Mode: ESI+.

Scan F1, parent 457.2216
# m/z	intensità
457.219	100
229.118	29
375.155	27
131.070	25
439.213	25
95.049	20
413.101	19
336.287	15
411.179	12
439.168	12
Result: Ion formula probably C26H33O7+. Estimated probability 0.59. It comes off at 6.1 min.
Peaks:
  457.219: C26H33O7+ precursor
  411.179: C24H27O6+ (loss of C2H6O)
  131.070: C6H11O3+
  95.049: C6H7O+

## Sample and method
Source given for the study: environmental samples
Instrument: LTQ Orbitrap Elite
Material: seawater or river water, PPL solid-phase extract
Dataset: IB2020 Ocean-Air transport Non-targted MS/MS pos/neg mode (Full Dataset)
